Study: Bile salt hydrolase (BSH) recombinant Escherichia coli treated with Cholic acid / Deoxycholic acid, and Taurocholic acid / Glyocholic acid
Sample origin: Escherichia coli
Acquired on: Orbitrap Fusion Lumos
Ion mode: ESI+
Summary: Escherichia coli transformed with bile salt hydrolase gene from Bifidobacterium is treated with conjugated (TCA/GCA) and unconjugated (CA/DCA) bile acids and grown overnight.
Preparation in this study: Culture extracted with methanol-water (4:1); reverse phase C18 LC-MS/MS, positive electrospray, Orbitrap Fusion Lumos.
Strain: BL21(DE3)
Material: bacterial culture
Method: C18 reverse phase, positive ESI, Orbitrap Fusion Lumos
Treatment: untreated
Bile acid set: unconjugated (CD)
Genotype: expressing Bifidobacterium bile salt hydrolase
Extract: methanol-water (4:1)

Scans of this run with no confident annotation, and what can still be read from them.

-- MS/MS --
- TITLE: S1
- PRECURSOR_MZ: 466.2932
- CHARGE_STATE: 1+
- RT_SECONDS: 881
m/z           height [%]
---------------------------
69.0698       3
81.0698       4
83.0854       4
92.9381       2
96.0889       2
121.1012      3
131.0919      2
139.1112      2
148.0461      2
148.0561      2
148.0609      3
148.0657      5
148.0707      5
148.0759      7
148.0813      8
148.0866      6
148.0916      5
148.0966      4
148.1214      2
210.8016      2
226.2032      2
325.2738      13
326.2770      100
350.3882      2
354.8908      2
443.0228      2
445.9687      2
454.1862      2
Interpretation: Tentative composition C22H45NO7P+.

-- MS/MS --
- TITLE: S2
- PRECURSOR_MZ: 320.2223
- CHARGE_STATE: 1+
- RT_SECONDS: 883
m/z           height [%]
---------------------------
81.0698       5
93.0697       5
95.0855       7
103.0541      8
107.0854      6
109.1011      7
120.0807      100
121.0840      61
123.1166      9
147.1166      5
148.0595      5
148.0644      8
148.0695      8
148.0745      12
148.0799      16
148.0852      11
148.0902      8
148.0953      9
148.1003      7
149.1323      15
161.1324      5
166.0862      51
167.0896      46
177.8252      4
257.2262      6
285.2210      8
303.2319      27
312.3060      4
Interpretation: [M+H]+ of C19H29NO3; probably Phe-C10:0, CCCCCCCCCC(=O)NC(Cc1ccccc1)C(=O)O or a near isomer.

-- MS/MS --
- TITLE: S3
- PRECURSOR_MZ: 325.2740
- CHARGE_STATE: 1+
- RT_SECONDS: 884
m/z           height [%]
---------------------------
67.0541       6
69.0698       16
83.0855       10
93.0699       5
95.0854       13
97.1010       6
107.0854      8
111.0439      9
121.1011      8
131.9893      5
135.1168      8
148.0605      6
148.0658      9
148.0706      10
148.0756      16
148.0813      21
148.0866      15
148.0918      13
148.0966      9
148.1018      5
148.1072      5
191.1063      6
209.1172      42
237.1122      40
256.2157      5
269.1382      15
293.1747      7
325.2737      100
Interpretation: The ion is C20H37O3+. May be an in-source fragment. Much of the strong signal is not assigned to this ion.

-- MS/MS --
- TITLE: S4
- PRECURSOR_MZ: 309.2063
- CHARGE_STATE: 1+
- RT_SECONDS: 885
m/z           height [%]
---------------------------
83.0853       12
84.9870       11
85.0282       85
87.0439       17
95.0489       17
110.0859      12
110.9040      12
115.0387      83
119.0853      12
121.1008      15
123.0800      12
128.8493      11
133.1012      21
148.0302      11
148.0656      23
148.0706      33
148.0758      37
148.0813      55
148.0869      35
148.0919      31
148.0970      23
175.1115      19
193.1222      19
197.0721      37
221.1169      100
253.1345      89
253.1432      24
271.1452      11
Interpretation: Mass differences fit C4H8 to 253.1432. Fragments with one fitting formula: 133.1012 C10H13+, 123.0800 C8H11O+, 121.1008 C9H13+, 119.0853 C9H11+, 115.0387 C5H7O3+, 95.0489 C6H7O+, 87.0439 C4H7O2+, 85.0282 C4H5O2+, 83.0853 C6H11+. Formula: undetermined. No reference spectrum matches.

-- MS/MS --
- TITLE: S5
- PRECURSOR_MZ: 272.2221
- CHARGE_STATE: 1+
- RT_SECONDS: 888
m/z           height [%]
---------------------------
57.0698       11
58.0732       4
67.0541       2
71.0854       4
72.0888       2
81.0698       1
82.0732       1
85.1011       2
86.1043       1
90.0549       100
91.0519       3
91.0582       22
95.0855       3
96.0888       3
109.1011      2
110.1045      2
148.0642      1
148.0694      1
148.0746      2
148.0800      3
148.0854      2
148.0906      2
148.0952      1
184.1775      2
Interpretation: Ion C15H30NO3+, likely [M+H]+ of C15H29NO3; structure open. (p = 0.99).
Ranked candidates for C15H29NO3 [M+H]+: 2-(dodecanoylamino)propanoic acid, CCCCCCCCCCCC(=O)NC(C)C(=O)O (20%); N-Dodecanoyl-N-methylglycine, CCCCCCCCCCCC(=O)N(C)CC(=O)O (14%); not listed (66%)
Peak assignments: m/z 90.0549 C3H8NO2+; m/z 71.0854 C5H11+; m/z 57.0698 C4H9+

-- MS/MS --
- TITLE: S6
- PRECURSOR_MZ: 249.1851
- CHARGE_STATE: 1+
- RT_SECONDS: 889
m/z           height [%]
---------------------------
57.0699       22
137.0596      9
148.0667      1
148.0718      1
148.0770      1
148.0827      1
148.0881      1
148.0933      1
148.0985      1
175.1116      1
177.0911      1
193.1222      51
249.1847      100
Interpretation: [M+H]+ of C16H24O2, probably 3',5'-Bis(tert-butyl)-4'-hydroxyacetophenone, CC(=O)c1cc(C(C)(C)C)c(O)c(C(C)(C)C)c1. (p = 0.76).
Ranked candidates for C16H24O2 [M+H]+: 3',5'-Bis(tert-butyl)-4'-hydroxyacetophenone, CC(=O)c1cc(C(C)(C)C)c(O)c(C(C)(C)C)c1 (76%); 1-(3,5-ditert-butyl-2-hydroxyphenyl)ethanone, CC(=O)c1cc(C(C)(C)C)cc(C(C)(C)C)c1O (3%); 7-tert-butyl-2,2,8-trimethyl-3,4-dihydrochromen-6-ol, Cc1c2c(cc(O)c1C(C)(C)C)CCC(C)(C)O2 (3%); not listed (18%)
Peak assignments: m/z 249.1847 precursor; m/z 193.1222 C12H17O2+ (*c1cc(C(C)=O)cc(C(C)(C)C)c1O); m/z 137.0596 C8H9O2+; m/z 57.0699 C4H9+ (*C(C)(C)C)

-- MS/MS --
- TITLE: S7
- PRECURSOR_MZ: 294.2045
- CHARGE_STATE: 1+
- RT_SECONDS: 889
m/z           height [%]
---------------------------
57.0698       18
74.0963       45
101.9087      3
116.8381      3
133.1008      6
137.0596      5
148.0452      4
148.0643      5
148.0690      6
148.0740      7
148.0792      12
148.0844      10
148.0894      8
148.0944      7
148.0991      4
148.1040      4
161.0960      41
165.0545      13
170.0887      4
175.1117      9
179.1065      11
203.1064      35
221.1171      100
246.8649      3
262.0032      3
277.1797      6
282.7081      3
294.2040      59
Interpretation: The ion is C15H29NNaO3+. Another ion of the same compound would help confirm this.

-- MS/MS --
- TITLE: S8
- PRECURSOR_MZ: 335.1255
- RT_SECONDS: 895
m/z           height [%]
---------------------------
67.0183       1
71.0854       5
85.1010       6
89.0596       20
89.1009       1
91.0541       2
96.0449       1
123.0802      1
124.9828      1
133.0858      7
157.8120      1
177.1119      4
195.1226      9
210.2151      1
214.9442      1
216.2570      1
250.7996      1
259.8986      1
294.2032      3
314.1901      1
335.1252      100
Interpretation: Tentative formulas, best first: C14H24O7P+ (58% of fragment height). The first would be C14H23O7P as [M+H]+. Assuming C14H24O7P+: assigned ions: 177.1119 C8H17O4+, 133.0858 C6H13O3+, 123.0802 C8H11O+, 91.0541 C7H7+, 89.0596 C4H9O2+, 85.1010 C6H13+, 71.0854 C5H11+, 67.0183 C4H3O+. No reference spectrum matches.

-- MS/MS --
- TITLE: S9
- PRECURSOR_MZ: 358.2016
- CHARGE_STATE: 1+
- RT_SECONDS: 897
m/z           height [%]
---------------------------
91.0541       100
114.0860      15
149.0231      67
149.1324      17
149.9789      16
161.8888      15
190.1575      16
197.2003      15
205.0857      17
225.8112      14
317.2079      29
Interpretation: Tentative composition C21H28NO4+. A better scan would help confirm this. (p = 0.87).
Peak assignments: m/z 205.0857 C12H13O3+; m/z 149.1324 C11H17+; m/z 149.0231 C8H5O3+; m/z 91.0541 C7H7+

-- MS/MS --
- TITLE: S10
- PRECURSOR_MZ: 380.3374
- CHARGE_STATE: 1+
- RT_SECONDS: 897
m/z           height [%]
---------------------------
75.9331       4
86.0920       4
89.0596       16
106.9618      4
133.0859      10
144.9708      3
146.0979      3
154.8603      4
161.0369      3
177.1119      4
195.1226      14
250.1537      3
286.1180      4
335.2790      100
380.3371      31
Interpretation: [M+NH4]+ of C20H42O5; probably 3,6,9,12-Tetraoxatetracosan-1-ol, CCCCCCCCCCCCOCCOCCOCCOCCO or a near isomer. (p = 0.74).
Ranked candidates for C20H42O5 [M+NH4]+: 3,6,9,12-Tetraoxatetracosan-1-ol, CCCCCCCCCCCCOCCOCCOCCOCCO (74%); not listed (26%)
Peak assignments: m/z 380.3371 precursor; m/z 335.2790 C18H39O5+ loss of C2H7N; m/z 195.1226 C8H19O5+

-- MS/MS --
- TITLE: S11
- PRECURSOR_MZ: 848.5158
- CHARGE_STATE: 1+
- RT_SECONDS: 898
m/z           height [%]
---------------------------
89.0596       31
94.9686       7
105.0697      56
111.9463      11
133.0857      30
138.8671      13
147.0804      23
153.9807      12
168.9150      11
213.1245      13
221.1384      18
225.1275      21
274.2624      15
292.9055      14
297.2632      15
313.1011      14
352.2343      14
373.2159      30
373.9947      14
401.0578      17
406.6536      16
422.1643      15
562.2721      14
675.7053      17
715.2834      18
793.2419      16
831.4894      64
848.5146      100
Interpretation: Mass differences fit NH3 to 831.4894. Fragments with one fitting formula: 133.0857 C6H13O3+, 105.0697 C8H9+, 89.0596 C4H9O2+. Possible markers: 133.0857 (polyethylene glycol unit), 89.0596 (polyethylene glycol unit). Formula: undetermined. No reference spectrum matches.

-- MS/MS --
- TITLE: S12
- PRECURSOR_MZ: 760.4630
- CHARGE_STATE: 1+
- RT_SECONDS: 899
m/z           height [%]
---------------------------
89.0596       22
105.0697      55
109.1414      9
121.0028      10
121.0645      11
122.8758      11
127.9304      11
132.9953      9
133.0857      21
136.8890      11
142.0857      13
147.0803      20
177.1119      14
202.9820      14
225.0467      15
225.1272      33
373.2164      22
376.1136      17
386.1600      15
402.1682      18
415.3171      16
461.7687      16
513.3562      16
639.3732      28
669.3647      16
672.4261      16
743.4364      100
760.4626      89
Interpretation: Mass differences fit NH3 to 743.4364. Fragments with one fitting formula: 142.0857 C7H12NO2+, 133.0857 C6H13O3+, 121.0645 C8H9O+, 105.0697 C8H9+, 89.0596 C4H9O2+. Possible markers: 133.0857 (polyethylene glycol unit), 89.0596 (polyethylene glycol unit). Formula: undetermined. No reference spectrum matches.

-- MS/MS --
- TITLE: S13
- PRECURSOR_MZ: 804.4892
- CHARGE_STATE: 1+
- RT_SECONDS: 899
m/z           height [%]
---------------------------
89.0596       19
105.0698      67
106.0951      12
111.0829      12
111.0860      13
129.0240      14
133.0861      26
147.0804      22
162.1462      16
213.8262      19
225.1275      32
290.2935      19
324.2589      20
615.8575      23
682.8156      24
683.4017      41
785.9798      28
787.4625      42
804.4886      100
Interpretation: Mass differences fit NH3 to 787.4625. Fragments with one fitting formula: 133.0861 C6H13O3+, 105.0698 C8H9+, 89.0596 C4H9O2+. Possible markers: 133.0861 (polyethylene glycol unit), 89.0596 (polyethylene glycol unit). Formula: undetermined. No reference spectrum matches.

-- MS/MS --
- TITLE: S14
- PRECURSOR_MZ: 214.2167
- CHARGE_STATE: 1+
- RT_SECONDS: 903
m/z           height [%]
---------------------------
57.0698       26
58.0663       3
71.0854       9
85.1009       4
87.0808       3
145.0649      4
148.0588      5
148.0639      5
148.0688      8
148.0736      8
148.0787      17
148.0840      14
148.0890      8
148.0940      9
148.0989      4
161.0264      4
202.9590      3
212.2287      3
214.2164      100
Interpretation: Tentative composition C13H28NO+.

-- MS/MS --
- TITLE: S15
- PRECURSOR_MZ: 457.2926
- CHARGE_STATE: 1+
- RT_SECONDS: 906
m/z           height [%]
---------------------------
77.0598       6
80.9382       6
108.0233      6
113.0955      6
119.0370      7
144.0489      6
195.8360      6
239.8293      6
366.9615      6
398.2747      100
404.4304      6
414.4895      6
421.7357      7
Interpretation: The ion is C26H42NaO5+. Another ion of the same compound would help confirm this. Much of the strong signal is not assigned to this ion.

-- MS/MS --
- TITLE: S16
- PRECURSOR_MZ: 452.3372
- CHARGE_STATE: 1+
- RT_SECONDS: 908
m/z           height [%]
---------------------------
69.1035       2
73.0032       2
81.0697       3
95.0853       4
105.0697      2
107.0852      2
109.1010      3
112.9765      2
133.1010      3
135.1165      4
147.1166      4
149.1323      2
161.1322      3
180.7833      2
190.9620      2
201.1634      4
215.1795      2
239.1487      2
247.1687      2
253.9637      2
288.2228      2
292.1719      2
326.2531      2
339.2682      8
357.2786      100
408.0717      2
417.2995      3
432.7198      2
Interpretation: [M+NH4]+ of C26H42O5; a weak lead is CC(=O)OC1CC2CC(O)CCC2(C)C2CCC3(C)C(C(C)CCC(=O)O)CCC3C12 or something close to it. (p = 0.51).
Ranked candidates for C26H42O5 [M+NH4]+: CC(=O)OC1CCC2(C)C(CCC3C2CC(O)C2(C)C(C(C)CCC(=O)O)CCC32)C1 (25%); CC(=O)OC1CCC2(C)C(C1)CC(O)C1C2CCC2(C)C(C(C)CCC(=O)O)CCC12 (13%); CC(=O)OC1CC2CC(O)CCC2(C)C2CCC3(C)C(C(C)CCC(=O)O)CCC3C12 (13%); CC(=O)OC1CC2C(CCC3CC(O)CCC32C)C2CCC(C(C)CCC(=O)O)C12C (7%); not listed (42%)
Peak assignments: m/z 357.2786 C24H37O2+ loss of C2H9NO3; m/z 339.2682 C24H35O+; m/z 147.1166 C11H15+; m/z 135.1165 C10H15+

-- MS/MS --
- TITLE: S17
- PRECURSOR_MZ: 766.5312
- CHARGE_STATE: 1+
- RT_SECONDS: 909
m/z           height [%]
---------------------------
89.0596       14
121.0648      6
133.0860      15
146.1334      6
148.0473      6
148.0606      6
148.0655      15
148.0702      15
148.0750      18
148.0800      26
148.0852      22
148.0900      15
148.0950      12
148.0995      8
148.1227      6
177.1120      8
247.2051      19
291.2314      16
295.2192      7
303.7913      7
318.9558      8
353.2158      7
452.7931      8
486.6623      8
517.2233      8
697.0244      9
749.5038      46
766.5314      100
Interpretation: Tentative composition C39H76NO13+. The call may need more than this one scan.

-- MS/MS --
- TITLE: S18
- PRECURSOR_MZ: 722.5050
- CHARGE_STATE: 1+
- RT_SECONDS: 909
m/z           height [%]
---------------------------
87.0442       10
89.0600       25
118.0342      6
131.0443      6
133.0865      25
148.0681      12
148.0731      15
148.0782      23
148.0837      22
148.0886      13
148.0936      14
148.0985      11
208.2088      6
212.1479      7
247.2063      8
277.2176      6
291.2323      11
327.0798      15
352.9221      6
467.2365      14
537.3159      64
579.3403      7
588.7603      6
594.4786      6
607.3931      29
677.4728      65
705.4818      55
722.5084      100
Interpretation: Tentative composition C37H72NO12+. A better scan would help confirm this.

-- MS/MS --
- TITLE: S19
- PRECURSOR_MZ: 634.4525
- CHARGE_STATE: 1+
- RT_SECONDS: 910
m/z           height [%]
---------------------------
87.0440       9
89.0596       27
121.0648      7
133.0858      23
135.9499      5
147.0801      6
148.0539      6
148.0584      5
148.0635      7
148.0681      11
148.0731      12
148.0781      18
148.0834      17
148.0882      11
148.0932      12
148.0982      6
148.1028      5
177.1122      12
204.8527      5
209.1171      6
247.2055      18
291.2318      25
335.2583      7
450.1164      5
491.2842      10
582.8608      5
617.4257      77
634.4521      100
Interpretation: Tentatively Nonoxynol-9, CCCCCCCCCc1ccc(OCCOCCOCCOCCOCCOCCOCCOCCOCCO)cc1 (C33H60O10, [M+NH4]+). Likely class: Phenol ethers. (p = 0.58).
Ranked candidates for C33H60O10 [M+NH4]+: Nonoxynol-9, CCCCCCCCCc1ccc(OCCOCCOCCOCCOCCOCCOCCOCCOCCO)cc1 (58%); not listed (42%)
Peak assignments: m/z 634.4521 precursor; m/z 617.4257 C33H61O10+ loss of NH3; m/z 491.2842 C24H43O10+; m/z 335.2583 C21H35O3+; m/z 291.2318 C19H31O2+; m/z 247.2055 C17H27O+; m/z 209.1171 C12H17O3+; m/z 177.1122 C8H17O4+; m/z 147.0801 C10H11O+; m/z 133.0858 C6H13O3+; m/z 121.0648 C8H9O+; m/z 89.0596 C4H9O2+; m/z 87.0440 C4H7O2+
